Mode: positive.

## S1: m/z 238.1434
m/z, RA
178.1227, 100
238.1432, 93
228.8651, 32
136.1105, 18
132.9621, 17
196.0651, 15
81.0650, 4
Ion formula probably C13H20NO3+. RT 267 s.
Peak formulas, by exact mass: 178.1227 C11H16NO+ (C2H4O2 lost); 238.1432 precursor

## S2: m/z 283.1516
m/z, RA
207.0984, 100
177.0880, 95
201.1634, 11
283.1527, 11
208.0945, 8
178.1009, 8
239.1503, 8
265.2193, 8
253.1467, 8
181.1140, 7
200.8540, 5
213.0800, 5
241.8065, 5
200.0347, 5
Ion formula probably C11H19N6O3+. Possibly formed in the source. RT 236 s.
Peak formulas, by exact mass: 177.0880 C7H9N6+; 207.0984 C8H11N6O+ (C3H8O2 lost); 283.1527 precursor

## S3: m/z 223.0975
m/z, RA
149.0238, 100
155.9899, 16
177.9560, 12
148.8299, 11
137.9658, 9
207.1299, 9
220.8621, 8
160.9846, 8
[M+H]+ of C12H14O4; best candidate, uncertain: Diethyl phthalate, CCOC(=O)c1ccccc1C(=O)OCC. RT 253 s.
Chance of each structure for C12H14O4 [M+H]+: Diethyl phthalate, CCOC(=O)c1ccccc1C(=O)OCC: 0.56; Monobutyl phthalate, CCCCOC(=O)c1ccccc1C(=O)O: 0.14; other: 0.30
Peak formulas, by exact mass: 149.0238 C8H5O3+ (C4H10O lost)

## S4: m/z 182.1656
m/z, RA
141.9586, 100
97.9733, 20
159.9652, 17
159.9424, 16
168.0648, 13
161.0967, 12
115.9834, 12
Ion formula probably C10H20N3+. Another ion of the same compound would help confirm this. Much of the strong signal is not assigned to this ion. RT 252 s.

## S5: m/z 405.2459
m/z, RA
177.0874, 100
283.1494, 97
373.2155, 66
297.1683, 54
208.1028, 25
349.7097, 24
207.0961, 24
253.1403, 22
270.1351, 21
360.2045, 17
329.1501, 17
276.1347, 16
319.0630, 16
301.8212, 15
Ion formula probably C16H33N6O6+. This scan alone may not settle the call. RT 256 s.
Chance of each structure for C16H32N6O6 [M+H]+: CCOCN(COC)c1nc(N(COC)COC)nc(N(COC)COC)n1: 0.24; other: 0.76
Peak formulas, by exact mass: 208.1028 C5H14N5O4+; 253.1403 C9H21N2O6+; 270.1351 C13H20NO5+; 276.1347 C14H18N3O3+; 297.1683 C14H23N3O4+•

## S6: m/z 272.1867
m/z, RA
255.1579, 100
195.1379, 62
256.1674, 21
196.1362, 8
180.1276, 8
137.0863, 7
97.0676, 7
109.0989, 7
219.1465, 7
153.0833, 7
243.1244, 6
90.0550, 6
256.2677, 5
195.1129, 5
Ion formula probably C14H26NO4+. This scan alone may not settle the call. RT 268 s.
Peak formulas, by exact mass: 90.0550 C3H8NO2+; 195.1379 C12H19O2+ (C2H7NO2 lost); 255.1579 C14H23O4+ (NH3 lost)

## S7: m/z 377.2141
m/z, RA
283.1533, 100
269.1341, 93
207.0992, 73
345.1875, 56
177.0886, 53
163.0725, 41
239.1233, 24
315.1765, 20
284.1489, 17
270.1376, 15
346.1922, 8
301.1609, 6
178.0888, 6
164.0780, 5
[M+H]+ of C14H28N6O6, probably COCN(CO)c1nc(N(COC)COC)nc(N(COC)COC)n1. Likely class: Organonitrogen compounds. RT 209 s.
Chance of each structure for C14H28N6O6 [M+H]+: COCN(CO)c1nc(N(COC)COC)nc(N(COC)COC)n1: 0.78; COCN(COC)c1nc(N(COC)COC)nc(N(COC)OC)n1: 0.05; other: 0.17
Peak formulas, by exact mass: 163.0725 C6H7N6+; 177.0886 C7H9N6+; 207.0992 C8H11N6O+; 239.1233 C8H19N2O6+; 283.1533 C13H21N3O4+•; 284.1489 C12H20N4O4+•; 301.1609 C11H21N6O4+ (C3H8O2 lost); 315.1765 C12H23N6O4+ (C2H6O2 lost); 345.1875 C13H25N6O5+ (CH4O lost)

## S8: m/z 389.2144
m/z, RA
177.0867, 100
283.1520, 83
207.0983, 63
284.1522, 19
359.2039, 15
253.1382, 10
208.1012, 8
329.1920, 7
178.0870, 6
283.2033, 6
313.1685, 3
Ion C15H29N6O6+, likely [M+H]+ of C15H28N6O6; structure open. RT 243 s.
Chance of each structure for C15H28N6O6 [M+H]+: COCN(COC)c1nc(N(COC)COC)nc(N2COC(C)OC2)n1: 0.09; COCN(CC=O)c1nc(N(COC)COC)nc(N(COC)COC)n1: 0.06; other: 0.85
Peak formulas, by exact mass: 177.0867 C6H13N2O4+; 178.0870 C10H12NO2+; 253.1382 C9H21N2O6+; 283.1520 C11H19N6O3+; 329.1920 C13H25N6O4+ (C2H4O2 lost); 359.2039 C14H27N6O5+ (CH2O lost)

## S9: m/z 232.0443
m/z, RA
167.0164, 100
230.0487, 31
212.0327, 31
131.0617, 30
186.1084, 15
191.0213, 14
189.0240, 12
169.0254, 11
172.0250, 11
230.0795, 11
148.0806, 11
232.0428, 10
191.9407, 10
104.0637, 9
Ion formula C9H11FNO3S+; adduct and structure open. This scan alone may not settle the call. Much of the strong signal is not assigned to this ion. RT 206 s.

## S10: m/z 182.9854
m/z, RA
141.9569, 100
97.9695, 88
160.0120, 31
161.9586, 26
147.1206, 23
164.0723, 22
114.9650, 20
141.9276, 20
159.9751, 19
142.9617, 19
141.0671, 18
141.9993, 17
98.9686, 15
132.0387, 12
Reads as inorganic or metal-containing ion. This scan alone may not settle the call. RT 239 s.

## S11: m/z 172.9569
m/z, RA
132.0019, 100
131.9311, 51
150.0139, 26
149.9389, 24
Reads as inorganic or metal-containing ion. This scan alone may not settle the call. RT 274 s.

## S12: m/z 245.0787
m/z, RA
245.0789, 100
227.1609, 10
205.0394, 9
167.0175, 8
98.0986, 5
Ion formula probably C12H14NaO4+. This scan alone may not settle the call. RT 275 s.

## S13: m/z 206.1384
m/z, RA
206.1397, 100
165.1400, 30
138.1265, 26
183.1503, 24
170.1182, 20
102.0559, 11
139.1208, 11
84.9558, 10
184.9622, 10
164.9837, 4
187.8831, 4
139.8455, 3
Ion formula probably C9H20NO4+. This scan alone may not settle the call. RT 250 s.

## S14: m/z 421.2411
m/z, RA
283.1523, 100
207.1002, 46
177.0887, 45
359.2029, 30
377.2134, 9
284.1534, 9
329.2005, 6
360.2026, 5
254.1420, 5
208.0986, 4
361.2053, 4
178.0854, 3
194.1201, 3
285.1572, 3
[M+H]+ of C16H32N6O7, probably COCOCN(COC)c1nc(N(COC)COC)nc(N(COC)COC)n1. RT 246 s.
Chance of each structure for C16H32N6O7 [M+H]+: COCOCN(COC)c1nc(N(COC)COC)nc(N(COC)COC)n1: 0.72; other: 0.28
Peak formulas, by exact mass: 177.0887 C7H9N6+; 359.2029 C14H27N6O5+ (*CN(COC)c1nc(N(COC)COC)nc(N(COC)COC)n1); 377.2134 C14H29N6O6+ (C2H4O lost)

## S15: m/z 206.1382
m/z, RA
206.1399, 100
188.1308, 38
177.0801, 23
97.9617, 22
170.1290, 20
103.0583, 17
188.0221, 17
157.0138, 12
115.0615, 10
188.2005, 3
Ion formula probably C9H20NO4+. This scan alone may not settle the call. RT 213 s.

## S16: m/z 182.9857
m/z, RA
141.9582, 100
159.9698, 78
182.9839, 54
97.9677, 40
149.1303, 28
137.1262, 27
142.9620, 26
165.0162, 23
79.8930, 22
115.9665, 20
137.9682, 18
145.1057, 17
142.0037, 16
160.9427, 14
Reads as inorganic or metal-containing ion. This scan alone may not settle the call. RT 272 s.

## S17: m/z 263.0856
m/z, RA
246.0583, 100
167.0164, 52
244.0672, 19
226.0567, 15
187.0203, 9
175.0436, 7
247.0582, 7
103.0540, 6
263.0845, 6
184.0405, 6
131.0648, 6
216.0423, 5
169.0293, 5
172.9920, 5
[M+NH4]+ of C10H12FNO3S, probably 4-(2-acetamidoethyl)benzenesulfonyl fluoride, CC(=O)NCCc1ccc(S(=O)(=O)F)cc1. RT 214 s.
Chance of each structure for C10H12FNO3S [M+NH4]+: 4-(2-acetamidoethyl)benzenesulfonyl fluoride, CC(=O)NCCc1ccc(S(=O)(=O)F)cc1: 0.72; other: 0.28
Peak formulas, by exact mass: 103.0540 C8H7+; 169.0293 C8H6FO3+ (C2H10N2S lost); 184.0405 C8H7FNO3+ (C2H9NS lost); 226.0567 C10H11FN2OS+•; 244.0672 C10H13FN2O2S+•; 246.0583 C10H13FNO3S+ (NH3 lost); 263.0845 precursor

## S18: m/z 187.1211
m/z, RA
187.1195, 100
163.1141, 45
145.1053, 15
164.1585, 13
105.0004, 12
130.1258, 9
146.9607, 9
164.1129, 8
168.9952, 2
Ion formula C10H16N2Na+; adduct and structure open. Another ion of the same compound would help confirm this. RT 252 s.

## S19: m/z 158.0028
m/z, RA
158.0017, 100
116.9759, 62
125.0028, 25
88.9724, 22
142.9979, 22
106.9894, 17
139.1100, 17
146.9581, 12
Reads as inorganic or metal-containing ion. This scan alone may not settle the call. RT 260 s.

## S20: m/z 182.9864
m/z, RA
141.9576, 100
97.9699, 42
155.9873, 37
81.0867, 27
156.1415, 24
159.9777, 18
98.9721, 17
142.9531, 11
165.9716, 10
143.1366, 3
Reads as inorganic or metal-containing ion. This scan alone may not settle the call. RT 217 s.

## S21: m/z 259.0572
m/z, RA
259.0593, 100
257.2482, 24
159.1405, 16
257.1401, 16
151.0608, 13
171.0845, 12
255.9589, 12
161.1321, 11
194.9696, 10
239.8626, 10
Ion formula C12H12NaO5+; adduct and structure open. Another ion of the same compound would help confirm this. RT 212 s.

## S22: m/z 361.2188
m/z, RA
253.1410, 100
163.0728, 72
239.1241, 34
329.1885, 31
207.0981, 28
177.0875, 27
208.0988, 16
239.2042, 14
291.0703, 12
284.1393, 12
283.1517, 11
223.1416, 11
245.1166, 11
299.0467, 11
Ion formula probably C14H29N6O5+. RT 221 s.
Peak formulas, by exact mass: 163.0728 C6H7N6+; 207.0981 C7H15N2O5+; 245.1166 C13H15N3O2+•; 253.1410 C12H19N3O3+•; 283.1517 C11H19N6O3+ (C3H10O2 lost)

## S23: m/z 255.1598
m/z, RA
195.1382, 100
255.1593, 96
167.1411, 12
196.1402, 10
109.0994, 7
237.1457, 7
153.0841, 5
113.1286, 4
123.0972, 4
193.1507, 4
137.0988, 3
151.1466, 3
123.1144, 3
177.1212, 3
Ion C14H23O4+, likely [M+H]+ of C14H22O4; structure open. This scan alone may not settle the call. RT 266 s.
Peak formulas, by exact mass: 195.1382 C12H19O2+ (C2H4O2 lost); 255.1593 precursor

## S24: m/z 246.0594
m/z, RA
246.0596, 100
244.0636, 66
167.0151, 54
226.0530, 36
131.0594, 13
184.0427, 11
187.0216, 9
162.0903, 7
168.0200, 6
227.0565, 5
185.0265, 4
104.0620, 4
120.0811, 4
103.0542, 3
Ion formula C10H13FNO3S+; adduct and structure open. Likely class: Benzene and substituted derivatives. RT 212 s.
Peak formulas, by exact mass: 162.0903 C10H12NO+ (HFO2S lost); 167.0151 C8H7O2S+ (C2H6FNO lost); 185.0265 C8H9O3S+ (C2H4FN lost); 187.0216 C8H8FO2S+ (C2H5NO lost); 226.0530 C10H12NO3S+ (HF lost); 246.0596 precursor

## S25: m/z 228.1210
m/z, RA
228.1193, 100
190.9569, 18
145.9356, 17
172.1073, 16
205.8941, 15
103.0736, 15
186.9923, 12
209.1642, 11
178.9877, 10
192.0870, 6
Ion formula probably C9H19NNaO4+. Another ion of the same compound would help confirm this. RT 231 s.

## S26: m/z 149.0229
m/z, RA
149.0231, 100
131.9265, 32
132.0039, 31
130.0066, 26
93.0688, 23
Ion formula probably C8H5O3+. This scan alone may not settle the call. RT 212 s.

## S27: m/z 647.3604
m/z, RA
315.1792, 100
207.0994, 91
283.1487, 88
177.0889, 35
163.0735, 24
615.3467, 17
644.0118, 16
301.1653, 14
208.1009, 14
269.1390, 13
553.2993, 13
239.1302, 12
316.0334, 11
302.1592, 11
[M+H]+ of C24H46N12O9; best candidate, uncertain: COCN(COC)c1nc(NCOCNc2nc(N(COC)COC)nc(N(COC)COC)n2)nc(N(COC)COC)n1. This scan alone may not settle the call. RT 270 s.
Chance of each structure for C24H46N12O9 [M+H]+: COCN(COC)c1nc(NCOCNc2nc(N(COC)COC)nc(N(COC)COC)n2)nc(N(COC)COC)n1: 0.52; other: 0.48
Peak formulas, by exact mass: 163.0735 C6H7N6+; 177.0889 C7H9N6+; 207.0994 C8H11N6O+; 553.2993 C23H39N9O7+•

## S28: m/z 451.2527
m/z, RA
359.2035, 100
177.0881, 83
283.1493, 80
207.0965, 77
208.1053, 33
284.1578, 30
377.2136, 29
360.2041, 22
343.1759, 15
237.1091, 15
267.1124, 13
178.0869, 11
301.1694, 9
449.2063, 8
Ion formula probably C17H35N6O8+. RT 248 s.
Chance of each structure for C17H34N6O8 [M+H]+: COCOCN(COC)c1nc(N(COC)COC)nc(N(COC)COCOC)n1: 0.16; other: 0.84
Peak formulas, by exact mass: 177.0881 C7H9N6+; 178.0869 C10H12NO2+; 207.0965 C7H15N2O5+; 283.1493 C10H23N2O7+; 301.1694 C9H25N4O7+; 343.1759 C15H25N3O6+•; 359.2035 C14H27N6O5+ (C3H8O3 lost); 377.2136 C14H29N6O6+ (C3H6O2 lost)

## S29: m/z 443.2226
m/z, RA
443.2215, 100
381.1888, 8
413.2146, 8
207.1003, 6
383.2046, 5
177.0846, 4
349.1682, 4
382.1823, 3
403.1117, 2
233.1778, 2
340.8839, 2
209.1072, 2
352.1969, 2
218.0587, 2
Ion formula C16H32N6NaO7+; adduct and structure open. This scan alone may not settle the call. RT 244 s.

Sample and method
Source: Homo sapiens
Instrument: maXis
Extract: methanol-water (4:1)
Material: saliva
Method: C18 reverse phase, ESI positive, maXis
Dentition stage: Primary
Clinical group: healthy, caries free
Data set: Children Saliva
Keywords: Saliva Childhood Caries Health
